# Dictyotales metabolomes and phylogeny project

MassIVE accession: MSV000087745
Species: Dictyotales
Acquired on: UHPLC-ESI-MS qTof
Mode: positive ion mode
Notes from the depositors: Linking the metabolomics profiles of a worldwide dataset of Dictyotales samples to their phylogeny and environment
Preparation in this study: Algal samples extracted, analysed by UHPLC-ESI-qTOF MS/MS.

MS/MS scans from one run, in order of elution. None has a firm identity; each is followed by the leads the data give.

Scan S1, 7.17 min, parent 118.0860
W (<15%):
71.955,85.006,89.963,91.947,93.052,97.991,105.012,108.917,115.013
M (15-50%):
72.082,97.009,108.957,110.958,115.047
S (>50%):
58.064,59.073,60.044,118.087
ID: The ion is C5H12NO2+.

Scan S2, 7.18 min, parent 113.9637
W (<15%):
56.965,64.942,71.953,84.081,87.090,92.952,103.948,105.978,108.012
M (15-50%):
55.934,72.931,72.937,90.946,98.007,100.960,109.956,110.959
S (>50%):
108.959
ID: Reads as inorganic or metal-containing ion.

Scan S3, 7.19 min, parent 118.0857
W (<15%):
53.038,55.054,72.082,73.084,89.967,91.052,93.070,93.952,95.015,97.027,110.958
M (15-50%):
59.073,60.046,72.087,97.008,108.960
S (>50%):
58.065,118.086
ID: The ion is C5H12NO2+.

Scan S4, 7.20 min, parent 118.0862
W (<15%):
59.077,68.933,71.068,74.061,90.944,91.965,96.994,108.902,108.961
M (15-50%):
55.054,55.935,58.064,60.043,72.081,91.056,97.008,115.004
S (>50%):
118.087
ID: The ion is C5H12NO2+.

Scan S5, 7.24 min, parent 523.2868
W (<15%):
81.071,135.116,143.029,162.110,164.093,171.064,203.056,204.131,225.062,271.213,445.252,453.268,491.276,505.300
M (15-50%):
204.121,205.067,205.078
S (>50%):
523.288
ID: Small ions: 81.071 C6H9+.

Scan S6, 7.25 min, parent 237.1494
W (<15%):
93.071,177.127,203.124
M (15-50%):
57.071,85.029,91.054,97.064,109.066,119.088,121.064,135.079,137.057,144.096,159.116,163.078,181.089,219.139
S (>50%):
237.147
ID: Likely formula C14H20O3 ([M+H]+, ion C14H21O3+).
Annotated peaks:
57.071 C4H9+
85.029 C4H5O2+
91.054 C7H7+
93.071 C7H9+
97.064 C6H9O+
109.066 C7H9O+
121.064 C8H9O+
135.079 C9H11O+
159.116 C12H15+
177.127 C12H17O+
219.139 C14H19O2+
237.147 C14H21O3+ (precursor)

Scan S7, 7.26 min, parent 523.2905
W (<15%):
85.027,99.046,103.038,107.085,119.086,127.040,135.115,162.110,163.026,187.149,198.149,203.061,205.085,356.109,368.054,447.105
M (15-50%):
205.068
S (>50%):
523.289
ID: Small ions: 119.086 C9H11+, 103.038 C4H7O3+.

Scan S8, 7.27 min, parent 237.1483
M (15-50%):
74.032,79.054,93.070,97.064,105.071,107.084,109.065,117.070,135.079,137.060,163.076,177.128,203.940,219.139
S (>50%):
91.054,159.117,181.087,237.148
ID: Likely formula C14H20O3 ([M+H]+, ion C14H21O3+).
Annotated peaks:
79.054 C6H7+
91.054 C7H7+
93.070 C7H9+
97.064 C6H9O+
105.071 C8H9+
109.065 C7H9O+
117.070 C9H9+
137.060 C8H9O2+
159.117 C12H15+
163.076 C10H11O2+
177.128 C12H17O+
181.087 C10H13O3+
219.139 C14H19O2+
237.148 C14H21O3+ (precursor)

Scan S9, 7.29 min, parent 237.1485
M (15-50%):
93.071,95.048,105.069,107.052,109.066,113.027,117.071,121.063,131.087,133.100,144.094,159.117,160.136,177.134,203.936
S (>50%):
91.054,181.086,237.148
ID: The ion is C14H21O3+.

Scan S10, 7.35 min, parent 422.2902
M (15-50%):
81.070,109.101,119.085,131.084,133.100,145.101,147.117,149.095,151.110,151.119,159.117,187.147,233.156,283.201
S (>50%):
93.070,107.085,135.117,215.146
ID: Tentative composition C24H40NO5+.
Annotated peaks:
81.070 C6H9+
93.070 C7H9+
107.085 C8H11+
109.101 C8H13+
119.085 C9H11+
133.100 C10H13+
135.117 C10H15+
145.101 C11H13+
147.117 C11H15+
149.095 C10H13O+
159.117 C12H15+
187.147 C14H19+

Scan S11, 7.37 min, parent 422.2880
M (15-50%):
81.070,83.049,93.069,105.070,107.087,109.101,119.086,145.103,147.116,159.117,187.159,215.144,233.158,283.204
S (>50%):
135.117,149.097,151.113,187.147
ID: Tentative composition C24H40NO5+.
Annotated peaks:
81.070 C6H9+
83.049 C5H7O+
93.069 C7H9+
105.070 C8H9+
109.101 C8H13+
119.086 C9H11+
135.117 C10H15+
147.116 C11H15+
149.097 C10H13O+
159.117 C12H15+
187.147 C14H19+
215.144 C15H19O+

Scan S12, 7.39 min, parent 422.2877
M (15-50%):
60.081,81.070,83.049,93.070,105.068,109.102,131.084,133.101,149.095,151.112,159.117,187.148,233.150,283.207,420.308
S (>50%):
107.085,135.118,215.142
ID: Tentative composition C24H40NO5+.
Candidates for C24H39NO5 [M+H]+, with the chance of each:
C=CC1(C)CC(=O)C2C3(C)CCCC(C)(C)C3C(O)C(OC(=O)CN(C)C)C2(C)O1 (0.05)
CC1C(=CC(=O)N(C)CCO)CCC2C3(C)CCC(O)C(C)(C)C3C(=O)C(O)C12C (0.05)
none of these (0.90)
Annotated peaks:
60.081 C3H10N+
81.070 C6H9+
83.049 C5H7O+
93.070 C7H9+
107.085 C8H11+
109.102 C8H13+
133.101 C10H13+
135.118 C10H15+
149.095 C10H13O+
151.112 C10H15O+
159.117 C12H15+
187.148 C14H19+
215.142 C15H19O+

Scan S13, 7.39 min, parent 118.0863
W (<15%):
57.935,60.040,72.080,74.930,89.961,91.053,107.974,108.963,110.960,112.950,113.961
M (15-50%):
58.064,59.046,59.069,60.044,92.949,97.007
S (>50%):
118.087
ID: The ion is C5H12NO2+.

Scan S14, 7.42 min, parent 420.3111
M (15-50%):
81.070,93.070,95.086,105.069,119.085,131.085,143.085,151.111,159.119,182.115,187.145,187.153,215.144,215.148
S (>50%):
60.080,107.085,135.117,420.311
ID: Tentative composition C25H42NO4+.
Annotated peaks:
60.080 C3H10N+
81.070 C6H9+
93.070 C7H9+
95.086 C7H11+
105.069 C8H9+
107.085 C8H11+
119.085 C9H11+
131.085 C10H11+
135.117 C10H15+
143.085 C11H11+
151.111 C10H15O+
215.144 C15H19O+
420.311 C25H42NO4+ (precursor)

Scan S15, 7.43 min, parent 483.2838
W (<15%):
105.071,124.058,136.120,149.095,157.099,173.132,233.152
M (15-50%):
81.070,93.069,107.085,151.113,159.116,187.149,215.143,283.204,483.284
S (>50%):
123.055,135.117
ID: Small ions: 173.132 C13H17+, 135.117 C10H15+, 107.085 C8H11+, 93.069 C7H9+, 81.070 C6H9+.
